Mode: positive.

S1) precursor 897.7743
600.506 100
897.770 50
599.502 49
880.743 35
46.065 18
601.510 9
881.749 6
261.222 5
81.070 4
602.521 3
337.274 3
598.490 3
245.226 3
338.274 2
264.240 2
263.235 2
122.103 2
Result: Mass differences fit NH3 to 880.743. Small ions: 46.065 C2H8N+. No confident formula. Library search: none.

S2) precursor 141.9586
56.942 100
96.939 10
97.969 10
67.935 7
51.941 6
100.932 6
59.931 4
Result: Reads as inorganic or metal-containing ion.

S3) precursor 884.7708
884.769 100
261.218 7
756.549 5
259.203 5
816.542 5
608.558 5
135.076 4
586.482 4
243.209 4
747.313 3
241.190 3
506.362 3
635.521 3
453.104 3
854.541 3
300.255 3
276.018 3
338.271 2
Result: Composition C56H102NO6+; not identified further.

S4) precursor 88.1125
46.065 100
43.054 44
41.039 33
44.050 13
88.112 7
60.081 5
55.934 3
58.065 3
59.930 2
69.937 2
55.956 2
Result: Likely formula C5H13N ([M+H]+, ion C5H14N+). Likely class: Organonitrogen compounds.
Ranked candidates for C5H13N [M+H]+: 0.16 N-ethylpropan-1-amine, CCCNCC | 0.08 N,N-dimethylpropan-1-amine, CCCN(C)C | 0.04 N-ethylpropan-2-amine, CCNC(C)C | 0.03 methanidyl-methyl-propan-2-ylazanium, [CH2-][NH+](C)C(C)C | 0.69 something else
Fragment ions: 41.039 C3H5+ | 43.054 C3H7+ | 44.050 C2H6N+ | 46.065 C2H8N+ | 60.081 C3H10N+ | 88.112 precursor

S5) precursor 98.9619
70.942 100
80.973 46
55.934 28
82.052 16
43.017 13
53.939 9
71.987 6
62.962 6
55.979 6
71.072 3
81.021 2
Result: Reads as inorganic or metal-containing ion.

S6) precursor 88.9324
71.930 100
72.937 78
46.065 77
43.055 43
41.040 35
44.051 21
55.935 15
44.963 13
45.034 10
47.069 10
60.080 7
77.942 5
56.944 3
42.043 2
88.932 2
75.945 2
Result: Likely iron adduct ion: FeHO2+.

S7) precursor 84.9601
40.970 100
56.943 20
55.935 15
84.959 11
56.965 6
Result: Reads as inorganic or metal-containing ion.

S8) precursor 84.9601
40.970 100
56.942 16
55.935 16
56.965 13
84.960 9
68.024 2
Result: Reads as inorganic or metal-containing ion.

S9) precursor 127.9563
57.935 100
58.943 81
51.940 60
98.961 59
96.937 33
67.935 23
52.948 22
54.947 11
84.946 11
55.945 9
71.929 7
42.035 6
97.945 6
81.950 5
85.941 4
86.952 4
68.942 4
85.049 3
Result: Reads as inorganic or metal-containing ion.

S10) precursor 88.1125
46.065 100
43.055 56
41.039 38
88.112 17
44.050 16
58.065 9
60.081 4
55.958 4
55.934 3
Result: Likely formula C5H13N ([M+H]+, ion C5H14N+).
Ranked candidates for C5H13N [M+H]+: 0.16 N-ethylpropan-1-amine, CCCNCC | 0.08 N,N-dimethylpropan-1-amine, CCCN(C)C | 0.04 N-ethylpropan-2-amine, CCNC(C)C | 0.03 methanidyl-methyl-propan-2-ylazanium, [CH2-][NH+](C)C(C)C | 0.69 something else
Fragment ions: 41.039 C3H5+ | 43.055 C3H7+ | 44.050 C2H6N+ | 46.065 C2H8N+ | 58.065 C3H8N+ | 60.081 C3H10N+ | 88.112 precursor

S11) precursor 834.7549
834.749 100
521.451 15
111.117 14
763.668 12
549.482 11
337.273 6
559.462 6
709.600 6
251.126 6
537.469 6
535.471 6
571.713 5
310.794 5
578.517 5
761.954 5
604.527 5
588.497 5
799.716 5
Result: Tentative composition C52H100NO6+.

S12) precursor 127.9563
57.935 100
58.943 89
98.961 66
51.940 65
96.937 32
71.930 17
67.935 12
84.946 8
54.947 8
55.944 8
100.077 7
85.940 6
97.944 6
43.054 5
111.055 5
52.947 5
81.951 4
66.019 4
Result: Reads as inorganic or metal-containing ion.

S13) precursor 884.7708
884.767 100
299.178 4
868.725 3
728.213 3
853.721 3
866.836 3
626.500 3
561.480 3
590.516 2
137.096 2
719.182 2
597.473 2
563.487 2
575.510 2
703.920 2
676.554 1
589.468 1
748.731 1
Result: Tentative composition C56H102NO6+.

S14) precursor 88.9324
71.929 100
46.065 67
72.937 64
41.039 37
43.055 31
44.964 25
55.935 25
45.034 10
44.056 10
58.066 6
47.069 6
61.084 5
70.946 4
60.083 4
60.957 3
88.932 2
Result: Likely iron adduct ion: FeHO2+.

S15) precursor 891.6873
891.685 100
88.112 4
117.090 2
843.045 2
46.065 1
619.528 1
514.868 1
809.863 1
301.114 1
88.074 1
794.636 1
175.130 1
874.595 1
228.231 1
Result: Composition C55H96KO6+; not identified further. Another ion of the same compound would help confirm this.

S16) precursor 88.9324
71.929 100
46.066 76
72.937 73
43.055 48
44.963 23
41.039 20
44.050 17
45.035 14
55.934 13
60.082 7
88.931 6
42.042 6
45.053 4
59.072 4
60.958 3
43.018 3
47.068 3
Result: Likely iron adduct ion: FeHO2+.

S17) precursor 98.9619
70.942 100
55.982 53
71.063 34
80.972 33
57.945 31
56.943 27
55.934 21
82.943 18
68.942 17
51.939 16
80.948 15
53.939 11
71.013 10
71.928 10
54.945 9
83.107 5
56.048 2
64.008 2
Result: Reads as inorganic or metal-containing ion.

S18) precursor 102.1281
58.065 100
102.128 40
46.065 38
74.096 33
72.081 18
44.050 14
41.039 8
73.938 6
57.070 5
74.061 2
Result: Likely Triethylamine, CCN(CC)CC (C6H15N, [M+H]+). Likely class: Organonitrogen compounds.
Ranked candidates for C6H15N [M+H]+: 0.80 Triethylamine, CCN(CC)CC | 0.20 something else
Fragment ions: 41.039 C3H5+ | 44.050 C2H6N+ | 46.065 C2H8N+ | 57.070 C4H9+ | 58.065 C3H8N+ | 72.081 C4H10N+ | 74.096 C4H12N+ | 102.128 precursor

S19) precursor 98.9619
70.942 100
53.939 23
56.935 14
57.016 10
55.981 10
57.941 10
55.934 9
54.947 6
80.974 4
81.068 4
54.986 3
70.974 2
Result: Reads as inorganic or metal-containing ion.

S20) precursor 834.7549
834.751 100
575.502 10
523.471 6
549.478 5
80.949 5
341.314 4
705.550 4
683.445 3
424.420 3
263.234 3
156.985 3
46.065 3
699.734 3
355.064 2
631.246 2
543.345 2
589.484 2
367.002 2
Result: Tentative composition C52H100NO6+.

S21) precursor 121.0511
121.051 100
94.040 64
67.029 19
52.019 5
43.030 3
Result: Likely Purine, c1ncc2nc[nH]c2n1 (C5H4N4, [M+H]+).
Ranked candidates for C5H4N4 [M+H]+: 0.86 Purine, c1ncc2nc[nH]c2n1 | 0.14 something else
Fragment ions: 52.019 C3H2N+ | 67.029 C3H3N2+ | 94.040 C4H4N3+ | 121.051 precursor

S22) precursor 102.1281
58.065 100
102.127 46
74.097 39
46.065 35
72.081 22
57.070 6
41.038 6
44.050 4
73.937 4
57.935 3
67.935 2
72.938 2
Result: Likely Triethylamine, CCN(CC)CC (C6H15N, [M+H]+). Likely class: Organonitrogen compounds.
Ranked candidates for C6H15N [M+H]+: 0.80 Triethylamine, CCN(CC)CC | 0.20 something else
Fragment ions: 41.038 C3H5+ | 44.050 C2H6N+ | 46.065 C2H8N+ | 57.070 C4H9+ | 58.065 C3H8N+ | 72.081 C4H10N+ | 74.097 C4H12N+ | 102.127 precursor

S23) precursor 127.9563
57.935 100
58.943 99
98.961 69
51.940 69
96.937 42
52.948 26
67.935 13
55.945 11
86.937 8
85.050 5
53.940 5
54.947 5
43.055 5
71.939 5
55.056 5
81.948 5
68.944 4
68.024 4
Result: Reads as inorganic or metal-containing ion.

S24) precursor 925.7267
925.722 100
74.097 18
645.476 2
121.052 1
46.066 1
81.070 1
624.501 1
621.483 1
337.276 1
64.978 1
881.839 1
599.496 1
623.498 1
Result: Composition C59H98NaO6+; not identified further. Another ion of the same compound would help confirm this.

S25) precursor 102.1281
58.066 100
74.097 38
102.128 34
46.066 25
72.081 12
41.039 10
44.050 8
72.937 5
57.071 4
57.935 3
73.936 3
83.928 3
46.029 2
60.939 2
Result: [M+H]+ of C6H15N; best candidate, uncertain: Triethylamine, CCN(CC)CC. The call may need more than this one scan.
Ranked candidates for C6H15N [M+H]+: 0.55 Triethylamine, CCN(CC)CC | 0.45 something else
Fragment ions: 41.039 C3H5+ | 44.050 C2H6N+ | 58.066 C3H8N+ | 72.081 C4H10N+ | 74.097 C4H12N+ | 102.128 precursor

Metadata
Organism or sample type: Homo sapiens
MS platform: 6545 Q-TOF LC/MS
Dose: 20 uL injection
Study: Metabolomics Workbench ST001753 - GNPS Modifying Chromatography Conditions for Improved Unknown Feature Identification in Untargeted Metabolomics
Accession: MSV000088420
